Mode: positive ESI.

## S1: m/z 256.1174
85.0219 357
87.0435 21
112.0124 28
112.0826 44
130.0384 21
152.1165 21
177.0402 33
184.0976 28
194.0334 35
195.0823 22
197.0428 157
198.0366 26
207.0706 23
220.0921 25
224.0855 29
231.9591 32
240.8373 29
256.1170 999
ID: Mass differences fit C3H9N to 197.0428. Low-mass fragments fit 87.0435 C4H7O2+. No confident formula. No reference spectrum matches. RT = 41 s

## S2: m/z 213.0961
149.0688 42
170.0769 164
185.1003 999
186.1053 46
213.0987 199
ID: Ion formula probably C8H13N4O3+. This scan alone may not settle the call. RT = 42 s

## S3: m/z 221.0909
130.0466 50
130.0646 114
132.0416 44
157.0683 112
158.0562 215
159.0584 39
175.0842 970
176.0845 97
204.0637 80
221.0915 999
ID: [M+H]+ of C11H12N2O3; best candidate, uncertain: Oxindolylalanine, NC(CC1C(=O)Nc2ccccc21)C(=O)O. This scan alone may not settle the call. RT = 42 s.
Candidates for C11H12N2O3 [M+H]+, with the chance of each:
Oxindolylalanine, NC(CC1C(=O)Nc2ccccc21)C(=O)O: 0.63
other: 0.37
Peak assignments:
221.0915 C11H13N2O3+ precursor
204.0637 C11H10NO3+ (loss of NH3)
175.0842 C10H11N2O+ (loss of CH2O2)
130.0646 C9H8N+ (loss of C2H5NO3)

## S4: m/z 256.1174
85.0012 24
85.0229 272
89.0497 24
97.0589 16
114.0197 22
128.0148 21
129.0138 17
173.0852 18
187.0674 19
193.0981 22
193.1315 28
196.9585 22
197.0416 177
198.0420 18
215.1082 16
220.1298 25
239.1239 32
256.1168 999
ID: Mass differences fit C3H9N to 197.0416. Low-mass fragments fit 114.0197 C4H4NO3+. No confident formula. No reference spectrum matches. RT = 43 s

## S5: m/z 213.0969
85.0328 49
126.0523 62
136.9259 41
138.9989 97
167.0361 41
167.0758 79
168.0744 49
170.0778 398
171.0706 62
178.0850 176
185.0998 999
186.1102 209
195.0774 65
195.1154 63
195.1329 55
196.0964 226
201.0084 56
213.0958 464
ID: Composition C8H13N4O3+; not identified further. This scan alone may not settle the call. RT = 44 s

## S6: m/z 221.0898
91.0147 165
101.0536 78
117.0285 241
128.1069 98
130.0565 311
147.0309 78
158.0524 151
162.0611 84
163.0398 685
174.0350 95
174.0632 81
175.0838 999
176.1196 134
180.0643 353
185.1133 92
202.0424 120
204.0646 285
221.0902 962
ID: Composition C11H13N2O3+; not identified further. This scan alone may not settle the call. RT = 44 s.
Peak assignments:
221.0902 C11H13N2O3+ precursor
204.0646 C11H10NO3+ (loss of NH3)
180.0643 C9H10NO3+ (loss of C2H3N)
163.0398 C9H7O3+ (loss of C2H6N2)
117.0285 C3H5N2O3+ (loss of C8H8)

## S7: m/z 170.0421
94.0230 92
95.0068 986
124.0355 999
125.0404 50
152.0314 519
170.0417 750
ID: Mass differences fit H2O to 152.0314, CH2O2 to 124.0355. No confident formula. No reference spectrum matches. RT = 44 s

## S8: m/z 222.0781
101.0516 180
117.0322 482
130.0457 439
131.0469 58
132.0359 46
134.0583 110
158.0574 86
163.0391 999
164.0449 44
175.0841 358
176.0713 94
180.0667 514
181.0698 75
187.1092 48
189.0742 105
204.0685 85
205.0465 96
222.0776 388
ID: Ion formula probably C8H16NO4S+. RT = 45 s.
Peak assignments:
222.0776 C8H16NO4S+ precursor
204.0685 C8H14NO3S+ (loss of H2O)
180.0667 C6H14NO3S+ (loss of C2H2O)
176.0713 C7H14NO2S+ (loss of CH2O2)
134.0583 C8H8NO+ (loss of H8O3S)
117.0322 C8H5O+ (loss of H11NO3S)

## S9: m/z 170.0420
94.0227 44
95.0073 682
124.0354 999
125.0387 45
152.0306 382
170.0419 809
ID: Mass differences fit H2O to 152.0306, CH2O2 to 124.0354. No confident formula. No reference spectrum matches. RT = 46 s

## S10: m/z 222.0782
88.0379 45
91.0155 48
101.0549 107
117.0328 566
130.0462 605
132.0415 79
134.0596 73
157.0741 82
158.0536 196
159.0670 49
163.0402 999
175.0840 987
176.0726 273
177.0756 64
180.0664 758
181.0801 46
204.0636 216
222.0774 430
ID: [M+H]+ of C8H15NO4S; best candidate, uncertain: N-Acetyl-S- (3-hydroxypropyl)-cysteine, CC(=O)NC(CSCCCO)C(=O)O. RT = 46 s.
Candidates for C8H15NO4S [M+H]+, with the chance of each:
N-Acetyl-S- (3-hydroxypropyl)-cysteine, CC(=O)NC(CSCCCO)C(=O)O: 0.56
other: 0.44
Peak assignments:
222.0774 C8H16NO4S+ precursor
180.0664 C6H14NO3S+ (loss of C2H2O)
176.0726 C7H14NO2S+ (loss of CH2O2)
163.0402 C6H11O3S+ (loss of C2H5NO)
134.0596 C8H8NO+ (loss of H8O3S)
117.0328 C8H5O+ (loss of H11NO3S)
88.0379 C3H6NO2+ (loss of C5H10O2S)

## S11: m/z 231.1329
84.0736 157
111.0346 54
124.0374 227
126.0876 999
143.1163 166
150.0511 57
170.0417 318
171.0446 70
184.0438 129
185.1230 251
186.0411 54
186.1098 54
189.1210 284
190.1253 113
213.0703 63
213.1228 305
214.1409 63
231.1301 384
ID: Ion formula probably C10H19N2O4+. This scan alone may not settle the call. Much of the strong signal is not assigned to this ion. RT = 47 s

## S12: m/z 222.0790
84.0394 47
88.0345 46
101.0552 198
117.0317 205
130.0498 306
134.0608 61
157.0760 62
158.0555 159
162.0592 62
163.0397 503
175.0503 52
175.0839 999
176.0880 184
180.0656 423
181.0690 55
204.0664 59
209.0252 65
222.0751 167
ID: [M+H]+ of C8H15NO4S; best candidate, uncertain: N-Acetyl-S- (3-hydroxypropyl)-cysteine, CC(=O)NC(CSCCCO)C(=O)O. RT = 47 s.
Candidates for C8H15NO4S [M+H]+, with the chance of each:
N-Acetyl-S- (3-hydroxypropyl)-cysteine, CC(=O)NC(CSCCCO)C(=O)O: 0.56
other: 0.44
Peak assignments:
204.0664 C8H14NO3S+ (loss of H2O)
162.0592 C6H12NO2S+ (loss of C2H4O2)
134.0608 C8H8NO+ (loss of H8O3S)
130.0498 C5H8NO3+ (loss of C3H8OS)
117.0317 C8H5O+ (loss of H11NO3S)

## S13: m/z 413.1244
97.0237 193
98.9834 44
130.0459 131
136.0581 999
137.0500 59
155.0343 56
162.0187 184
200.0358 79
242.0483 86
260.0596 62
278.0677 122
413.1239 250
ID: Likely formula C15H20N6O6S ([M+H]+, ion C15H21N6O6S+). This scan alone may not settle the call. RT = 48 s.
Candidates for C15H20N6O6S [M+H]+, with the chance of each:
CC(=O)NC(CSCC1OC(n2cnc3c(N)ncnc32)C(O)C1O)C(=O)O (in silico): 0.19
other: 0.81
Peak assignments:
413.1239 C15H21N6O6S+ precursor
242.0483 C10H12NO4S+ (loss of C5H9N5O2)
200.0358 C8H10NO3S+

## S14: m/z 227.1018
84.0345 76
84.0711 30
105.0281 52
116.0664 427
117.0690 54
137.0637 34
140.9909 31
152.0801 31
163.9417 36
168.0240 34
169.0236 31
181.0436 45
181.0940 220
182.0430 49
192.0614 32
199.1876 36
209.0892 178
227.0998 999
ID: Ion formula probably C10H15N2O4+. RT = 48 s

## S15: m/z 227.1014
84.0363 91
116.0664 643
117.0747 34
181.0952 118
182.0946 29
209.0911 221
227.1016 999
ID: Composition C10H15N2O4+; not identified further. RT = 49 s

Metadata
Species: Homo sapiens
Mass spectrometer: maXis
Study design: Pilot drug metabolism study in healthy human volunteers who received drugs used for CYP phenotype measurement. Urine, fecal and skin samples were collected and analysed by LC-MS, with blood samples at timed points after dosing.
Material: urine
Clinical group: healthy
Study: DrugMetabolism
MassIVE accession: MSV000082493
